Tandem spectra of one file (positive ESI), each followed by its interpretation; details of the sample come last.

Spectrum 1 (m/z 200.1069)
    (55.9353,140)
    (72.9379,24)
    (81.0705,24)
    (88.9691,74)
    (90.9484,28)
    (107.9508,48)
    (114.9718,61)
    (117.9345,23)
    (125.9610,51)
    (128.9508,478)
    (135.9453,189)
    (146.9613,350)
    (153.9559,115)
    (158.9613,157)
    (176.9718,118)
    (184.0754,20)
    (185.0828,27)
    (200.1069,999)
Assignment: The ion is C13H14NO+. Much of the strong signal is not assigned to this ion. tR 112 s.

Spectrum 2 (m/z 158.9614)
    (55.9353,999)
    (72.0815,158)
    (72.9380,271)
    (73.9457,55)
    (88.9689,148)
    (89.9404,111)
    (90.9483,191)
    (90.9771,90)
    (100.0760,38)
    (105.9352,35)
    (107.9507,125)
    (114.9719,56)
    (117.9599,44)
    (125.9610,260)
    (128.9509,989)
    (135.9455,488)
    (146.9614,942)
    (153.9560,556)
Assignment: Reads as inorganic or metal-containing ion. Confidence 0.80. tR 130 s.

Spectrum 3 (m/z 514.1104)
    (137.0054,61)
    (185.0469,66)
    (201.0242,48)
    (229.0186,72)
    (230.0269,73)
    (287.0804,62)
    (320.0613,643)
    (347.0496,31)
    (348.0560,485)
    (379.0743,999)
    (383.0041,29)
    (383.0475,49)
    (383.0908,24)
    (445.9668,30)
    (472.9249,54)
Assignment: Tentative formulas, best first: C24H24N3O6S2+ 0.08. tR 172 s.

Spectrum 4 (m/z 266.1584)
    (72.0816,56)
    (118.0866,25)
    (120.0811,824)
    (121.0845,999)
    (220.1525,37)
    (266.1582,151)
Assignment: Ion formula probably C14H21N2O3+. The selected precursor is its M+1 isotope peak. tR 66 s.

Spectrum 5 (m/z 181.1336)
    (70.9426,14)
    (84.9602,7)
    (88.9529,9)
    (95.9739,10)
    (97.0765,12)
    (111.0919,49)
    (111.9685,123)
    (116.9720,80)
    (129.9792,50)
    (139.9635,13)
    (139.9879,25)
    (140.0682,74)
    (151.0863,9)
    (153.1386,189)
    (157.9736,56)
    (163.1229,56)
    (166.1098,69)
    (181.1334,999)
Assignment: Likely formula C10H16N2O ([M+H]+, ion C10H17N2O+). tR 140 s.

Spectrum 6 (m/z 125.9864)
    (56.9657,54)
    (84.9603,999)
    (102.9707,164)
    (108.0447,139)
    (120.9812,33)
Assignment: Likely calcium adduct ion: CaC3H4NO2+. Confidence 0.65. tR 115 s.

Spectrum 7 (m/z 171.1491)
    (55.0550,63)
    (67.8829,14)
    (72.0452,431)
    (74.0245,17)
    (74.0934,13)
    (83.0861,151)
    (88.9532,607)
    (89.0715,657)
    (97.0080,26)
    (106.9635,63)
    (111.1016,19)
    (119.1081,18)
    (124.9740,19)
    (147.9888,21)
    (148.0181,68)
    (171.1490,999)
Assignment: [M+H]+ of C9H18N2O; best candidate, uncertain: 3-Cyclohexyl-1,1-dimethylurea, CN(C)C(=O)NC1CCCCC1. Confidence 0.55. tR 174 s.
Peaks:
  55.0550: C4H7+
  72.0452: C3H6NO+
  83.0861: C6H11+
  89.0715: C3H9N2O+
  171.1490: C9H19N2O+ (precursor)
Chance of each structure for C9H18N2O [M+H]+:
  3-Cyclohexyl-1,1-dimethylurea, CN(C)C(=O)NC1CCCCC1: 0.55
  something else: 0.45

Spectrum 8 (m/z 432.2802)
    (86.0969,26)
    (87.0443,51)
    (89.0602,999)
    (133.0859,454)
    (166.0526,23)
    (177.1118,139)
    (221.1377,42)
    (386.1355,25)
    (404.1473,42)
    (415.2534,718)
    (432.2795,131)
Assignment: [M+NH4]+ of C18H38O10, probably Nonaethylene glycol, OCCOCCOCCOCCOCCOCCOCCOCCOCCO. Confidence 0.87. tR 87 s.
Peaks:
  87.0443: C4H7O2+
  89.0602: C4H9O2+ (*CCOCCO)
  133.0859: C6H13O3+ (*CCOCCOCCO)
  177.1118: C8H17O4+ (*CCOCCOCCOCCO)
  221.1377: C10H21O5+ (*CCOCCOCCOCCOCCO)
  415.2534: C18H39O10+
  432.2795: C18H42NO10+ (precursor)
Chance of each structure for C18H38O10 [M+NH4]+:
  Nonaethylene glycol, OCCOCCOCCOCCOCCOCCOCCOCCOCCO: 0.87
  something else: 0.13

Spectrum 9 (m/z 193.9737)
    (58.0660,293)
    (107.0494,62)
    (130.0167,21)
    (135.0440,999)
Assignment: No confident match or formula. tR 149 s.

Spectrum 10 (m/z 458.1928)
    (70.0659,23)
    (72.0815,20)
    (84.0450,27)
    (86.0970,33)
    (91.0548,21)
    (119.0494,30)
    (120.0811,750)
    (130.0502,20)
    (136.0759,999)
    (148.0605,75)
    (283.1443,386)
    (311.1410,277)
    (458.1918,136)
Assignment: [M+H]+ of C23H27N3O7; probably Phe-Tyr-Glu, NC(Cc1ccccc1)C(=O)NC(Cc1ccc(O)cc1)C(=O)NC(CCC(=O)O)C(=O)O or a near isomer. Likely class: Polypeptides. Confidence 0.71. tR 68 s.
Peaks:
  120.0811: C8H10N+
  136.0759: C8H10NO+
  148.0605: C5H10NO4+
  283.1443: C17H19N2O2+
  311.1410: C18H19N2O3+
  458.1918: C23H28N3O7+ (precursor)
Chance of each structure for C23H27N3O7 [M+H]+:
  Phe-Tyr-Glu, NC(Cc1ccccc1)C(=O)NC(Cc1ccc(O)cc1)C(=O)NC(CCC(=O)O)C(=O)O: 0.71
  something else: 0.29

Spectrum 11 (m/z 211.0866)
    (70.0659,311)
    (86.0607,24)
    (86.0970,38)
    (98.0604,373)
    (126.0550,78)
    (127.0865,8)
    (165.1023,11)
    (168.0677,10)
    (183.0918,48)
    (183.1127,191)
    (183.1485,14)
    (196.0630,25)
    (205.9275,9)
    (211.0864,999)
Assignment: Likely formula C13H10N2O ([M+H]+, ion C13H11N2O+). tR 72 s.

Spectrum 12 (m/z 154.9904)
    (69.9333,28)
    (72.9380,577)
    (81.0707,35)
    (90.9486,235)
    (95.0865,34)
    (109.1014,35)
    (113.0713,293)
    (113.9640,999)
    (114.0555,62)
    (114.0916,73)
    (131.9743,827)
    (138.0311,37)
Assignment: Reads as inorganic or metal-containing ion. Confidence 0.80. tR 156 s.

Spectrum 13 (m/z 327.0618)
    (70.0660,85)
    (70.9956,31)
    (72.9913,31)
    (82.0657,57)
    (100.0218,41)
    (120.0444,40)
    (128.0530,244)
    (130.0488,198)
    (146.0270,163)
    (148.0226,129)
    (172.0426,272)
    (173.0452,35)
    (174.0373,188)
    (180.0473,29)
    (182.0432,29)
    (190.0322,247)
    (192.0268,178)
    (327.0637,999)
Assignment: Fragments with one fitting formula: 82.0657 C5H8N+, 72.9913 C2HO3+, 70.0660 C4H8N+. tR 177 s.

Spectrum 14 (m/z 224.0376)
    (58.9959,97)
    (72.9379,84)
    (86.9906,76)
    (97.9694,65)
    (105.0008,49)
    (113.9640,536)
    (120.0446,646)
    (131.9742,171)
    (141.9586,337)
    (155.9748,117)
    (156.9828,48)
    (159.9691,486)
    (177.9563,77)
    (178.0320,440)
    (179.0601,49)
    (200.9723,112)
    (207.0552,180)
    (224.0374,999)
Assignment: [M+H]+ of C10H9NO3S; best candidate, uncertain: Dihydroaeruginoic acid, O=C(O)C1CSC(c2ccccc2O)=N1. Confidence 0.64. tR 152 s.
Peaks:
  58.9959: C2H3S+
  86.9906: C3H3OS+
  97.9694: C3NOS+
  105.0008: C3H5O2S+
  113.9640: C3NO2S+
  120.0446: C7H6NO+
  141.9586: C4NO3S+
  178.0320: C9H8NOS+
  224.0374: C10H10NO3S+ (precursor)
Chance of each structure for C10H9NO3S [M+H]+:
  Dihydroaeruginoic acid, O=C(O)C1CSC(c2ccccc2O)=N1: 0.64
  O=C(O)C1CSC(c2ccc(O)cc2)=N1: 0.04
  O=C(O)C1CN=C(c2cccc(O)c2)S1: 0.04
  O=C(O)C1CN=C(c2ccccc2O)S1: 0.03
  something else: 0.25

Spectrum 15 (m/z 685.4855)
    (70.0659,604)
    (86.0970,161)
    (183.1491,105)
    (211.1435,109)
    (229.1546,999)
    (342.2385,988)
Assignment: Fragments with one fitting formula: 86.0970 C5H12N+, 70.0659 C4H8N+. tR 91 s.

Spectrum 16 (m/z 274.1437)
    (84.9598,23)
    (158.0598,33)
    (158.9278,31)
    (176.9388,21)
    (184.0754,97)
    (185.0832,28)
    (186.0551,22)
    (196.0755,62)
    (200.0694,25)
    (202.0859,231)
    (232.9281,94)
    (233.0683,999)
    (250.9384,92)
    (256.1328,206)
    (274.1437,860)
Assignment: The ion is C16H20NO3+. This scan alone may not settle the call. tR 133 s.

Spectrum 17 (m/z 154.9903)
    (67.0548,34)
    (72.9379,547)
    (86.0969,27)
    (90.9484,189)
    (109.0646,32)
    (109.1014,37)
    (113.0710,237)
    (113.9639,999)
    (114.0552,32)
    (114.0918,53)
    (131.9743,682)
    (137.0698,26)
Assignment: Reads as inorganic or metal-containing ion. Confidence 0.80. tR 132 s.

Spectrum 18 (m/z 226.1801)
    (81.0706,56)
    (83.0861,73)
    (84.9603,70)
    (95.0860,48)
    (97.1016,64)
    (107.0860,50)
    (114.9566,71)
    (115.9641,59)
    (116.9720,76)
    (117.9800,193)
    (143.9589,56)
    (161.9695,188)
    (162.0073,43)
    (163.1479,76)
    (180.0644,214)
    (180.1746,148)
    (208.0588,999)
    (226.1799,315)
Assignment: Ion formula probably C13H24NO2+. tR 169 s.

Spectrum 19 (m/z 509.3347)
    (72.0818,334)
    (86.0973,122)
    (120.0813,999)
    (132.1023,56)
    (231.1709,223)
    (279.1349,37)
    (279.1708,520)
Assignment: [M+NH4]+ of C26H41N3O6; a weak lead is COC(=O)C(NC(=O)C(Cc1ccccc1)NC(=O)C(CC(C)C)NC(=O)OC(C)(C)C)C(C)C or something close to it. Confidence 0.51. tR 92 s.
Peaks:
  72.0818: C4H10N+
  86.0973: C5H12N+
  120.0813: C8H10N+
  132.1023: C6H14NO2+
  231.1709: C11H23N2O3+
  279.1708: C15H23N2O3+
Chance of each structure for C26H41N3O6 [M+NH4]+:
  CC(C)CC(NC(=O)C(Cc1ccccc1)NC(=O)C(CC(C)C)NC(=O)OC(C)(C)C)C(=O)O: 0.07
  COC(=O)C(NC(=O)C(Cc1ccccc1)NC(=O)C(CC(C)C)NC(=O)OC(C)(C)C)C(C)C: 0.04
  something else: 0.89

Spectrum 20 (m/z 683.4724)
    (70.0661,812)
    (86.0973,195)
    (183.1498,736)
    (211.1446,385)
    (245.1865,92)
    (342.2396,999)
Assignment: Ion formula probably C34H63N6O8+. This scan alone may not settle the call. Confidence 0.87. tR 95 s.
Peaks:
  70.0661: C4H8N+
  86.0973: C5H12N+
  183.1498: C10H19N2O+
  211.1446: C11H19N2O2+
  245.1865: C12H25N2O3+
  342.2396: C17H32N3O4+

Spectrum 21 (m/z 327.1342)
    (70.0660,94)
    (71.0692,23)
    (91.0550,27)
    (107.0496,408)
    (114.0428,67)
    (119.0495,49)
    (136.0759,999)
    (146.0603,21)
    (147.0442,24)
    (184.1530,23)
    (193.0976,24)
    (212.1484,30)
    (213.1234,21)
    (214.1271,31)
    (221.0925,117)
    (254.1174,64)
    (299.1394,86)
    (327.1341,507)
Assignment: [M+H]+ of C18H18N2O4; probably O=C1NC(Cc2ccc(O)cc2)C(=O)NC1Cc1ccc(O)cc1 or a near isomer. Confidence 0.78. tR 67 s.
Peaks:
  70.0660: C4H8N+
  107.0496: C7H7O+
  119.0495: C8H7O+
  136.0759: C8H10NO+
  221.0925: C11H13N2O3+
  254.1174: C16H16NO2+
  299.1394: C17H19N2O3+
  327.1341: C18H19N2O4+ (precursor)
Chance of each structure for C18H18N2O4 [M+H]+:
  O=C1NC(Cc2ccc(O)cc2)C(=O)NC1Cc1ccc(O)cc1: 0.78
  something else: 0.22

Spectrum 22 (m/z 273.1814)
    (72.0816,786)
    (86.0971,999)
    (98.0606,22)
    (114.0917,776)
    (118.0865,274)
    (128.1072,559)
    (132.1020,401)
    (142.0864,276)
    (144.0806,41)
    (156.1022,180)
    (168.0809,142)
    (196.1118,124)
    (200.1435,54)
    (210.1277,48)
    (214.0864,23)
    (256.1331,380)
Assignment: Likely formula C13H24N2O4 ([M+H]+, ion C13H25N2O4+). This scan alone may not settle the call. Confidence 0.82. tR 111 s.
Peaks:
  72.0816: C4H10N+
  86.0971: C5H12N+
  114.0917: C6H12NO+
  118.0865: C5H12NO2+
  128.1072: C7H14NO+
  132.1020: C6H14NO2+
  142.0864: C7H12NO2+
  144.0806: C10H10N+
  156.1022: C8H14NO2+
Chance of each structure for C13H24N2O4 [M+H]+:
  CC(=O)NC(CC(C)C)C(=O)NC(C(=O)O)C(C)C: 0.04
  CCC(C)C(NC(C)=O)C(=O)NC(C(=O)O)C(C)C (in silico): 0.04
  CC(=O)NC(C(=O)NC(CC(C)C)C(=O)O)C(C)C: 0.03
  something else: 0.89

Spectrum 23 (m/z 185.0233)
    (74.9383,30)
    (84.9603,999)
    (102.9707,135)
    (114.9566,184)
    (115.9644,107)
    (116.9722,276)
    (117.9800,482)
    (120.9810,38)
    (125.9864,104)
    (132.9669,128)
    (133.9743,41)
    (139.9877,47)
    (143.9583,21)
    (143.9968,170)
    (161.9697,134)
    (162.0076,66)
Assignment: Reads as inorganic or metal-containing ion. Confidence 0.80. tR 175 s.

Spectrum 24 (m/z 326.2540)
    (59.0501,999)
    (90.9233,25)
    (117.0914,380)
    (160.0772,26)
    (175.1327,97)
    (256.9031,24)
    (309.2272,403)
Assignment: [M+NH4]+ of C15H32O6, probably PPG (5), CC(O)COC(C)COC(C)COC(C)COC(C)CO. Confidence 0.71. tR 131 s.
Peaks:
  59.0501: C3H7O+
  117.0914: C6H13O2+
  175.1327: C9H19O3+
  309.2272: C15H33O6+
Chance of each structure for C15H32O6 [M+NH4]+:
  PPG (5), CC(O)COC(C)COC(C)COC(C)COC(C)CO: 0.71
  OCCCOCCCOCCCOCCCOCCCO: 0.09
  CC(O)COCC(C)OC(C)COCC(C)OC(C)CO: 0.03
  something else: 0.17

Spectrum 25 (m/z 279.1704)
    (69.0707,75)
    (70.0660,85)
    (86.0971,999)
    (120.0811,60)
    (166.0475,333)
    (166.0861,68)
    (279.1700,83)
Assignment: [M+H]+ of C15H22N2O3; probably H-Leu-Phe-OH, CC(C)CC(N)C(=O)NC(Cc1ccccc1)C(=O)O or a near isomer. Confidence 0.70. tR 88 s.
Peaks:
  69.0707: C5H9+
  70.0660: C4H8N+
  86.0971: C5H12N+
  120.0811: C8H10N+
  166.0861: C9H12NO2+
  279.1700: C15H23N2O3+ (precursor)
Chance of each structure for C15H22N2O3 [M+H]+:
  H-Leu-Phe-OH, CC(C)CC(N)C(=O)NC(Cc1ccccc1)C(=O)O: 0.50
  H-Ile-Phe, CCC(C)C(N)C(=O)NC(Cc1ccccc1)C(=O)O: 0.06
  something else: 0.44

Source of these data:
Mass spectrometer: Q Exactive Focus
Preparation in this study: UHPLC-HRMS on a Q Exactive Focus in positive ionisation mode.
Study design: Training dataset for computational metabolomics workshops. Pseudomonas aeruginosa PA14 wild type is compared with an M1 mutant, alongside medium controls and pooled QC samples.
Method: UHPLC-HRMS Q Exactive Focus positive mode
Run type: pooled QC
Dataset: PA M1 PA14 dataset workshop material
Keywords: workshop, pseudomonas aeruginosa
